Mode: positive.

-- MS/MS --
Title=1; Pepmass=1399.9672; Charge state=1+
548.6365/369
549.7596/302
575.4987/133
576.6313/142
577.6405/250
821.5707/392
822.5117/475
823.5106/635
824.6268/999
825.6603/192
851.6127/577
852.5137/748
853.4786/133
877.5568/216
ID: Ion formula probably C77H141O17P2+. This ion alone may not settle the call. Much of the strong signal is not assigned to this ion. Observed at 24.8 min.

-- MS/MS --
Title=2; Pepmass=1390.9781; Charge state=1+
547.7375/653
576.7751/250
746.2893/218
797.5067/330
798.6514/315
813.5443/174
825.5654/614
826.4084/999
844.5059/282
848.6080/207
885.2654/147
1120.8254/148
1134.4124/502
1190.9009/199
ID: Ion formula probably C75H142NO17P2+. Much of the strong signal is not assigned to this ion. Observed at 24.8 min.

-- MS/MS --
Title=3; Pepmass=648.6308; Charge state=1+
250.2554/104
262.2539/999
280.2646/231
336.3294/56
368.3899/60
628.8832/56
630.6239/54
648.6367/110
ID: Ion C42H82NO3+, likely [M+H]+ of C42H81NO3; structure open. This scan alone may not settle the call. Confidence 0.93. Observed at 24.8 min.
Peaks:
- 648.6367 C42H82NO3+ precursor
- 368.3899 C24H50NO+
- 280.2646 C18H34NO+
- 262.2539 C18H32N+

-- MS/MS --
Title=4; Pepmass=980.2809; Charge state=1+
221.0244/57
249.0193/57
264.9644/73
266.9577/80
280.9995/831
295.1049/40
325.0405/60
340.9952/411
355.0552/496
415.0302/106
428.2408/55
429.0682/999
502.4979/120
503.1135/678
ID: Likely siloxane background ion. This scan alone may not settle the call. Confidence 0.93. Observed at 24.8 min.

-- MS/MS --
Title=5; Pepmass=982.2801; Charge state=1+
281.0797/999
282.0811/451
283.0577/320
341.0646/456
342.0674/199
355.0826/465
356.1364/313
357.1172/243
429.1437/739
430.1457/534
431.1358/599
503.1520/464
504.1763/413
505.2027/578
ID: Likely siloxane background ion. This scan alone may not settle the call. Confidence 0.93. Observed at 24.8 min.

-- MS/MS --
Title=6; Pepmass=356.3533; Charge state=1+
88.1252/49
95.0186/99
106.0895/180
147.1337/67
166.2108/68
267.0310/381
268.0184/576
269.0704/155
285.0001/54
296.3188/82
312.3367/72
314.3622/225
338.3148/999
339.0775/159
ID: Ion formula probably C22H46NO2+. Much of the strong signal is not assigned to this ion. Observed at 24.8 min.

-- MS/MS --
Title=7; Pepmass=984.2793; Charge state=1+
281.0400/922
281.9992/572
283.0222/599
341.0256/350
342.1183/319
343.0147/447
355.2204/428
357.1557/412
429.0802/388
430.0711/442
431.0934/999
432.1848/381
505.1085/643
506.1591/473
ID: Likely siloxane background ion. This scan alone may not settle the call. Confidence 0.93. Observed at 24.8 min.

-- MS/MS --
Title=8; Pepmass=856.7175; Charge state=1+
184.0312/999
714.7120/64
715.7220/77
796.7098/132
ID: Ion formula probably C50H99NO7P+. This scan alone may not settle the call. Confidence 0.72. Observed at 24.9 min.

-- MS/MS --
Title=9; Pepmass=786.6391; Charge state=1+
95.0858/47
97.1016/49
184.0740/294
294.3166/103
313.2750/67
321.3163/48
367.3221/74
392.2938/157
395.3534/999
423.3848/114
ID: A weak lead: PE O-40:2, C45H88NO7P, [M+H]+. Confidence 0.55. Observed at 24.9 min.
Peaks:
- 423.3848 C27H51O3+
- 395.3534 C25H47O3+
- 392.2938 C20H43NO4P+
- 367.3221 C23H43O3+
- 321.3163 C22H41O+
- 313.2750 C19H37O3+
- 294.3166 C20H40N+
- 184.0740 C5H15NO4P+
- 97.1016 C7H13+
- 95.0858 C7H11+

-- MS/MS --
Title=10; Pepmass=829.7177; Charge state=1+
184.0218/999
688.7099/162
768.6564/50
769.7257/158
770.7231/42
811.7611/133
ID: Ion formula probably C48H98N2O6P+. This scan alone may not settle the call. Much of the strong signal is not assigned to this ion. Observed at 24.9 min.

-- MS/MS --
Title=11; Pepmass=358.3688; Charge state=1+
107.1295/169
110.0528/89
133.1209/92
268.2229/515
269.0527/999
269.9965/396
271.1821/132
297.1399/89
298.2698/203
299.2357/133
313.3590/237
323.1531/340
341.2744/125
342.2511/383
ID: Ion formula probably C22H48NO2+. Observed at 24.9 min.

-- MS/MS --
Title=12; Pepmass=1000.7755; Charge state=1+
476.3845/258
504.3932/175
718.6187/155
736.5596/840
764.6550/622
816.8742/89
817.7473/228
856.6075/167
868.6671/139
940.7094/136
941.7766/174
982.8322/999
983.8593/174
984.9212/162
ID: Ion formula probably C60H107NO8P+. This scan alone may not settle the call. Observed at 24.9 min.

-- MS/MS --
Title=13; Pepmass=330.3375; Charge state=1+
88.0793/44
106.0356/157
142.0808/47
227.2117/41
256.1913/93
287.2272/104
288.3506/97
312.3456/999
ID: Ion formula probably C20H44NO2+. Much of the strong signal is not assigned to this ion. Observed at 25.0 min.

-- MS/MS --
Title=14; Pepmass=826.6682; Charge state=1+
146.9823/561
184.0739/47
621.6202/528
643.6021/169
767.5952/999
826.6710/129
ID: Ion C46H94NNaO7P+, likely [M+Na]+ of C46H94NO7P; structure open. Likely class: Glycerophospholipids. Confidence 0.78. Observed at 25.0 min.
Peaks:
- 826.6710 C46H94NNaO7P+ precursor
- 767.5952 C43H85NaO7P+ (loss of C3H9N)
- 643.6021 C41H80NaO3+
- 621.6202 C41H81O3+
- 146.9823 C2H5NaO4P+

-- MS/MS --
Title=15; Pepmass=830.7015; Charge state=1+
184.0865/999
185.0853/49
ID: Ion formula probably C48H97NO7P+. Likely class: Glycerophospholipids. Confidence 0.74. Observed at 25.0 min.

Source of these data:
Organism: Homo sapiens
Instrument: LTQ Orbitrap Velos
Strain: HEK293T
Material: cells
Time: 48 h
Treatment: viral protein orf9b plasmid
Data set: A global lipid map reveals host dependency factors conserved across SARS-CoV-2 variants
